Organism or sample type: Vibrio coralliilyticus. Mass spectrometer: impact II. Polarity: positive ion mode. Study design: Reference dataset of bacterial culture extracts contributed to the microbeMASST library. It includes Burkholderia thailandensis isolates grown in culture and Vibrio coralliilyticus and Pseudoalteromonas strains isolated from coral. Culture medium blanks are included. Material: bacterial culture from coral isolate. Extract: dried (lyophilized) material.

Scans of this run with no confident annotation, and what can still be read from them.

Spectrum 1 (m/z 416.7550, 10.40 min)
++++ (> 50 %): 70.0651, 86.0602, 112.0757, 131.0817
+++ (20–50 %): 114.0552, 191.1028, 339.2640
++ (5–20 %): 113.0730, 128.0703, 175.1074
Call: Small ions: 131.0817 C5H11N2O2+, 114.0552 C5H8NO2+, 112.0757 C6H10NO+, 86.0602 C4H8NO+, 70.0651 C4H8N+. Commonly read as 70.0651 (proline immonium), though other structures fit. Formula: undetermined. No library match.

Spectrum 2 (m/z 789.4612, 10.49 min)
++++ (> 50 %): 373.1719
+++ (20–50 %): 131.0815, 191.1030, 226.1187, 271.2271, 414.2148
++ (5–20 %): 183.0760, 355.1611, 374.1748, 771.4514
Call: Precursor loses H2O to 771.4514. Small ions: 131.0815 C5H11N2O2+. Formula: undetermined. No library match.

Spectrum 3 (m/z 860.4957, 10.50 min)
++++ (> 50 %): 131.0814 [C5H11N2O2+], 860.4973 [C39H70N7O14+ precursor]
+++ (20–50 %): 86.0601 [C4H8NO+], 128.0709 [C6H10NO2+], 191.1031, 260.1249, 278.1345 [C10H20N3O6+], 351.2645 [C20H35N2O3+], 369.2749, 450.2202
Call: Best ion formula, uncertain: C39H70N7O14+. Class: Carboxylic acids and derivatives.

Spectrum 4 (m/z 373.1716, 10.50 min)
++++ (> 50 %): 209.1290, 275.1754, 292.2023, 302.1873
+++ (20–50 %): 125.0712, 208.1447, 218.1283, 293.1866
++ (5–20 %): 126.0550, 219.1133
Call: Small ions: 126.0550 C6H8NO2+, 125.0712 C6H9N2O+. Formula: undetermined. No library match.

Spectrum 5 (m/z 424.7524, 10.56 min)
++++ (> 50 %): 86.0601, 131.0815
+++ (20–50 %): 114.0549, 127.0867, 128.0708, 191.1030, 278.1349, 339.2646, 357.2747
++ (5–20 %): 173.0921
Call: Small ions: 173.0921 C7H13N2O3+, 131.0815 C5H11N2O2+, 128.0708 C6H10NO2+, 127.0867 C6H11N2O+, 114.0549 C5H8NO2+, 86.0601 C4H8NO+. Formula: undetermined. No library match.

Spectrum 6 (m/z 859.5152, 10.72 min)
++++ (> 50 %): 112.0757 [C6H10NO+], 131.0816 [C5H11N2O2+], 278.1348 [C10H20N3O6+], 365.2804 [C21H37N2O3+], 859.5140 [C39H71N8O13+ precursor]
+++ (20–50 %): 86.0601 [C4H8NO+], 128.0707 [C6H10NO2+], 191.1026 [C7H15N2O4+], 383.2900 [C21H39N2O4+], 418.1943 [C16H28N5O8+]
Call: Best ion formula, uncertain: C39H71N8O13+. This ion alone may not settle the call.

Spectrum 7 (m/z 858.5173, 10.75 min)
++++ (> 50 %): 112.0756 [C6H10NO+], 858.5160 [C40H72N7O13+ precursor]
+++ (20–50 %): 131.0814 [C5H11N2O2+], 278.1350, 365.2802 [C21H37N2O3+], 383.2899 [C21H39N2O4+]
++ (5–20 %): 70.0654 [C4H8N+], 128.0701 [C6H10NO2+], 191.1024 [C7H15N2O4+], 434.2242
Call: Best ion formula, uncertain: C40H72N7O13+.

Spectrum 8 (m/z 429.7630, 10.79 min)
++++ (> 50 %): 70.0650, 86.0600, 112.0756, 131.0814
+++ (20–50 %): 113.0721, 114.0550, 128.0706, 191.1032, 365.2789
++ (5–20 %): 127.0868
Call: Small ions: 131.0814 C5H11N2O2+, 128.0706 C6H10NO2+, 127.0868 C6H11N2O+, 114.0550 C5H8NO2+, 112.0756 C6H10NO+, 86.0600 C4H8NO+, 70.0650 C4H8N+. Commonly read as 70.0650 (proline immonium), though other structures fit. Formula: undetermined. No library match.

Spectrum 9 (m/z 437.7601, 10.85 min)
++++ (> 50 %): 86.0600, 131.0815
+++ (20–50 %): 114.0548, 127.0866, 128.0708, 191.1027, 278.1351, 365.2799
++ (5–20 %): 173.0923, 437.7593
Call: Small ions: 173.0923 C7H13N2O3+, 131.0815 C5H11N2O2+, 128.0708 C6H10NO2+, 127.0866 C6H11N2O+, 114.0548 C5H8NO2+, 86.0600 C4H8NO+. Formula: undetermined. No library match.

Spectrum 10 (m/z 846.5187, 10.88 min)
++++ (> 50 %): 112.0758 [C6H10NO+], 846.5166 [C39H72N7O13+ precursor]
+++ (20–50 %): 131.0822 [C5H11N2O2+], 278.1342 [C10H20N3O6+]
++ (5–20 %): 86.0601 [C4H8NO+], 128.0706 [C6H10NO2+], 191.1031, 353.2805 [C20H37N2O3+], 371.2902, 434.2252
Call: Best ion formula, uncertain: C39H72N7O13+.

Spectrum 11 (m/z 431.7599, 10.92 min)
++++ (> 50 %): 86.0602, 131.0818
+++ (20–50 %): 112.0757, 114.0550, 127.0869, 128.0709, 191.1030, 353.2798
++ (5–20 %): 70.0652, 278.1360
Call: Small ions: 131.0818 C5H11N2O2+, 128.0709 C6H10NO2+, 127.0869 C6H11N2O+, 114.0550 C5H8NO2+, 112.0757 C6H10NO+, 86.0602 C4H8NO+, 70.0652 C4H8N+. Commonly read as 70.0652 (proline immonium), though other structures fit. Formula: undetermined. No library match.

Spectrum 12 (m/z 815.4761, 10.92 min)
++++ (> 50 %): 373.1716
+++ (20–50 %): 191.1024 [C7H15N2O4+], 226.1190 [C10H16N3O3+]
++ (5–20 %): 131.0815 [C5H11N2O2+], 155.0813 [C7H11N2O2+], 183.0767 [C8H11N2O3+], 278.1340 [C10H20N3O6+], 355.1607, 374.1738, 797.4633 [C38H65N6O12+ (H2O lost)]
Call: Best ion formula, uncertain: C38H67N6O13+. This ion alone may not settle the call.

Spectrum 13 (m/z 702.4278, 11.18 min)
++++ (> 50 %): 86.0601 [C4H8NO+], 131.0818 [C5H11N2O2+], 278.1346 [C10H20N3O6+], 702.4268 [C33H60N5O11+ precursor]
+++ (20–50 %): 114.0549 [C5H8NO2+], 127.0867 [C6H11N2O+], 128.0706 [C6H10NO2+], 145.0972 [C6H13N2O2+], 597.3831
++ (5–20 %): 365.2799 [C21H37N2O3+]
Call: Likely formula C33H59N5O11 ([M+H]+, ion C33H60N5O11+).

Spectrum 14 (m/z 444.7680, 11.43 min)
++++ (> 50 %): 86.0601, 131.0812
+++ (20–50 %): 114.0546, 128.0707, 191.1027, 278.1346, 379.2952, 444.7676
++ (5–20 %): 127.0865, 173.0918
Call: Small ions: 173.0918 C7H13N2O3+, 131.0812 C5H11N2O2+, 128.0707 C6H10NO2+, 127.0865 C6H11N2O+, 114.0546 C5H8NO2+, 86.0601 C4H8NO+. Formula: undetermined. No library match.

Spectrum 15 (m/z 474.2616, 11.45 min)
++++ (> 50 %): 91.0542 [C7H7+], 333.2423, 474.2613 [C21H42NNaO7P+ precursor]
+++ (20–50 %): 115.0864, 131.0851 [C10H11+], 302.2478 [C20H32NO+ (CH10NaO6P lost)], 456.2500 [C21H40NNaO6P+ (H2O lost)]
++ (5–20 %): 70.0649 [C4H8N+], 105.0697 [C8H9+], 334.2478
Call: A weak lead: LPE 16:1, C21H42NO7P, [M+Na]+. This ion alone may not settle the call.

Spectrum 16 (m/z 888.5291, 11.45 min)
++++ (> 50 %): 888.5282 [C41H74N7O14+ precursor]
+++ (20–50 %): 86.0602 [C4H8NO+], 128.0705 [C6H10NO2+], 131.0815 [C5H11N2O2+], 260.1242 [C10H18N3O5+], 278.1353, 379.2957 [C22H39N2O3+], 397.3059, 450.2203
++ (5–20 %): 191.1031
Call: Best ion formula, uncertain: C41H74N7O14+.

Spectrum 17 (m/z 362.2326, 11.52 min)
++++ (> 50 %): 136.0756 [C8H10NO+], 182.0811 [C9H12NO3+ (C12H20O lost)]
+++ (20–50 %): 123.0443 [C7H7O2+], 165.0548 [C9H9O3+ (C12H23NO lost)], 362.2327 [C21H32NO4+ precursor]
++ (5–20 %): 91.0543 [C7H7+], 119.0492 [C8H7O+], 137.0790, 147.0440 [C9H7O2+], 163.1480 [C12H19+ (C9H13NO4 lost)]
Call: A weak lead: FA 12:1 amide of tyrosine, C21H31NO4, [M+H]+.

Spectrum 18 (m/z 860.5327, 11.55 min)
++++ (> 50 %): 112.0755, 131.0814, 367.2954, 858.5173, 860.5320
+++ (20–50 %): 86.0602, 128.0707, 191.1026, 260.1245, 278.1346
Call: Small ions: 131.0814 C5H11N2O2+, 128.0707 C6H10NO2+, 112.0755 C6H10NO+, 86.0602 C4H8NO+. Formula: undetermined. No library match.

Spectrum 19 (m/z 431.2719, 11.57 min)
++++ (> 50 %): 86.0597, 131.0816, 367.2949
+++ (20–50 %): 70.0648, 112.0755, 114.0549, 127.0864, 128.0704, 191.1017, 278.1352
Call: Small ions: 131.0816 C5H11N2O2+, 128.0704 C6H10NO2+, 127.0864 C6H11N2O+, 114.0549 C5H8NO2+, 112.0755 C6H10NO+, 86.0597 C4H8NO+, 70.0648 C4H8N+. Commonly read as 70.0648 (proline immonium), though other structures fit. Formula: undetermined. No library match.

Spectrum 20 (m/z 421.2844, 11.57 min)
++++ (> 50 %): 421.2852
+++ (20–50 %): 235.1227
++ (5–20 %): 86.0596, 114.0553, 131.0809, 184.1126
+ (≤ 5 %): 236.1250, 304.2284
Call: Tentative formulas, best first: C27H37N2O2+, score 0.58. The first would be C27H36N2O2 as [M+H]+. If C27H37N2O2+: fragment formulas: 304.2284 C19H30NO2+, 235.1227 C16H15N2+, 184.1126 C13H14N+, 131.0809 C5H11N2O2+, 114.0553 C5H8NO2+, 86.0596 C4H8NO+. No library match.

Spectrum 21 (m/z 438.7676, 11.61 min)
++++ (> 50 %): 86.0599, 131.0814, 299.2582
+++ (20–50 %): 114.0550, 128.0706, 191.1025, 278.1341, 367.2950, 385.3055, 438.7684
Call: Small ions: 131.0814 C5H11N2O2+, 128.0706 C6H10NO2+, 114.0550 C5H8NO2+, 86.0599 C4H8NO+. Formula: undetermined. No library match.

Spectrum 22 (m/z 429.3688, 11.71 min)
++++ (> 50 %): 116.0704 [C5H10NO2+], 429.3680 [C24H49N2O4+ precursor]
+++ (20–50 %): 112.0761 [C6H10NO+]
++ (5–20 %): 70.0646 [C4H8N+], 86.0602 [C4H8NO+], 114.0551 [C5H8NO2+], 128.0703 [C6H10NO2+], 131.0818 [C5H11N2O2+], 158.0805 [C7H12NO3+], 367.2957 [C21H39N2O3+ (C3H10O lost)]
Call: Best ion formula, uncertain: C24H49N2O4+. Class: Carboxylic acids and derivatives. This scan alone may not settle the call.

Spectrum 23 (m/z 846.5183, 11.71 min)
++++ (> 50 %): 355.2954 [C20H39N2O3+], 846.5164 [C39H72N7O13+ precursor]
+++ (20–50 %): 86.0601 [C4H8NO+], 128.0705 [C6H10NO2+], 131.0815 [C5H11N2O2+], 191.1034, 260.1245, 278.1346 [C10H20N3O6+], 450.2194
++ (5–20 %): 114.0549 [C5H8NO2+]
Call: Likely formula C39H71N7O13 ([M+H]+, ion C39H72N7O13+). Class: Carboxylic acids and derivatives.
Chance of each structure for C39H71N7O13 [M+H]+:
CCCCCCCCCCCCCCC(=O)NC(CCCN(O)C(C)=O)C(=O)NC(CCCN(O)C(C)=O)C(=O)NC(CO)C(=O)NC(CCCN(O)C(C)=O)C(=O)O (in silico), p=0.11
CC(=O)N(O)CCCC(NC(=O)C(CO)NC(=O)C(CCCN(O)C(C)=O)NC(=O)C(CCCN(O)C(C)=O)NC(=O)CCCCCCCCCCCC(C)C)C(=O)O (in silico), p=0.06
CCC(C)CCCCCCCCCCC(=O)NC(CCCN(O)C(C)=O)C(=O)NC(CCCN(O)C(C)=O)C(=O)NC(CO)C(=O)NC(CCCN(O)C(C)=O)C(=O)O (in silico), p=0.03
something else, p=0.80

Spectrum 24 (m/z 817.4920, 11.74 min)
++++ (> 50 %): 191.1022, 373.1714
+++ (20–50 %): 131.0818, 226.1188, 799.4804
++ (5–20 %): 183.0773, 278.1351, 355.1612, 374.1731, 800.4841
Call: Precursor loses H2O to 799.4804. Small ions: 131.0818 C5H11N2O2+. Formula: undetermined. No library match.

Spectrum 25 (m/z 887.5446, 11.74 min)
++++ (> 50 %): 131.0815 [C5H11N2O2+], 887.5434 [C41H75N8O13+ precursor]
+++ (20–50 %): 86.0606 [C4H8NO+], 191.1022 [C7H15N2O4+], 278.1351, 299.2584 [C18H35O3+], 393.3104 [C23H41N2O3+], 411.3222
++ (5–20 %): 311.2582 [C19H35O3+], 418.1931
Call: Best ion formula, uncertain: C41H75N8O13+. This ion alone may not settle the call.

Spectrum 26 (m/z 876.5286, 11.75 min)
++++ (> 50 %): 876.5283 [C40H74N7O14+ precursor]
+++ (20–50 %): 86.0598 [C4H8NO+], 128.0703 [C6H10NO2+], 131.0814 [C5H11N2O2+], 191.1024 [C7H15N2O4+], 260.1242 [C10H18N3O5+], 278.1347 [C10H20N3O6+], 367.2957 [C21H39N2O3+], 385.3063, 450.2193
Call: Likely formula C40H73N7O14 ([M+H]+, ion C40H74N7O14+).
Chance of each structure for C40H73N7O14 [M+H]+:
CCCCCCCCCCCCCC(O)CC(=O)NC(CCCN(O)C(C)=O)C(=O)NC(CCCN(O)C(C)=O)C(=O)NC(CO)C(=O)NC(CCCN(O)C(C)=O)C(=O)O (in silico), p=0.20
something else, p=0.80

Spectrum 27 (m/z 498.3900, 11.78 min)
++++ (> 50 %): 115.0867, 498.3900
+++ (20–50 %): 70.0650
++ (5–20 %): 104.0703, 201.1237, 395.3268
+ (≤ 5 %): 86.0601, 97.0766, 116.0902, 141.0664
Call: Tentative formulas, best first: C27H52N3O5+, score 0.66. The first would be C27H51N3O5 as [M+H]+. If C27H52N3O5+: assigned ions: 395.3268 C23H43N2O3+, 201.1237 C9H17N2O3+, 115.0867 C5H11N2O+, 104.0703 C4H10NO2+, 86.0601 C4H8NO+, 70.0650 C4H8N+. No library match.

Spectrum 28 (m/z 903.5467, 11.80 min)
++++ (> 50 %): 311.2579 [C19H35O3+], 452.2768 [C21H43NO7P+]
+++ (20–50 %): 453.2803
++ (5–20 %): 312.2610, 903.5458 [C42H85N2O14P2+ precursor]
+ (≤ 5 %): 216.0631, 280.2635 [C18H34NO+], 391.2242, 434.2669 [C21H41NO6P+], 454.2828
Call: Best ion formula, uncertain: C42H85N2O14P2+.

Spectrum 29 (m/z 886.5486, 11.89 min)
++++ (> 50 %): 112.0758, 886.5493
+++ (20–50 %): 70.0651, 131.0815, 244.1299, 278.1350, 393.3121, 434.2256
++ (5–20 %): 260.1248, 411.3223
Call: Small ions: 131.0815 C5H11N2O2+, 112.0758 C6H10NO+, 70.0651 C4H8N+. Commonly read as 70.0651 (proline immonium), though other structures fit. Formula: undetermined. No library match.

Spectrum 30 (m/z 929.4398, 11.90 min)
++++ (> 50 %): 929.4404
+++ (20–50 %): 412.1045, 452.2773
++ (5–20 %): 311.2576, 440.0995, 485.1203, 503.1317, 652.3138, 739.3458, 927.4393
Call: Formula: undetermined. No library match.

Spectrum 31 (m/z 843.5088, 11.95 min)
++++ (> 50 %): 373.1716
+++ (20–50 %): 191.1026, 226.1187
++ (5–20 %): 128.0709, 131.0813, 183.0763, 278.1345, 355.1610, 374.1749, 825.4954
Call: Small ions: 131.0813 C5H11N2O2+, 128.0709 C6H10NO2+. Formula: undetermined. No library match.

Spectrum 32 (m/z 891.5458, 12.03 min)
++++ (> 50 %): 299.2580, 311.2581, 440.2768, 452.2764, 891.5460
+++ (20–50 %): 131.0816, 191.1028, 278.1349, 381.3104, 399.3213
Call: Best ion formula, uncertain: C41H76N7O14+. What was isolated is the M+1 isotope of that ion.

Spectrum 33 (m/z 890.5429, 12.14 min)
++++ (> 50 %): 890.5430 [C41H76N7O14+ precursor]
+++ (20–50 %): 128.0703 [C6H10NO2+], 131.0812 [C5H11N2O2+], 260.1238 [C10H18N3O5+], 278.1344 [C10H20N3O6+], 381.3110 [C22H41N2O3+], 399.3215, 450.2195
++ (5–20 %): 86.0598 [C4H8NO+], 191.1020 [C7H15N2O4+]
Call: Likely formula C41H75N7O14 ([M+H]+, ion C41H76N7O14+).
Chance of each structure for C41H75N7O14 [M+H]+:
CCCCCCCCCCCCCCC(O)CC(=O)NC(CCCN(O)C(C)=O)C(=O)NC(CCCN(O)C(C)=O)C(=O)NC(CO)C(=O)NC(CCCN(O)C(C)=O)C(=O)O (in silico), p=0.14
something else, p=0.86

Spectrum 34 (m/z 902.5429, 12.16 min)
++++ (> 50 %): 902.5429 [C42H76N7O14+ precursor]
+++ (20–50 %): 86.0602 [C4H8NO+], 128.0705 [C6H10NO2+], 131.0816 [C5H11N2O2+], 191.1027 [C7H15N2O4+], 260.1243 [C10H18N3O5+], 278.1350, 393.3112 [C23H41N2O3+], 411.3213 [C23H43N2O4+], 450.2198
Call: Likely formula C42H75N7O14 ([M+H]+, ion C42H76N7O14+).
Chance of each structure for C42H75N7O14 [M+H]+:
CCCCCCC=CCCCCCCCC(O)CC(=O)NC(CCCN(O)C(C)=O)C(=O)NC(CCCN(O)C(C)=O)C(=O)NC(CO)C(=O)NC(CCCN(O)C(C)=O)C(=O)O (in silico), p=0.11
something else, p=0.89
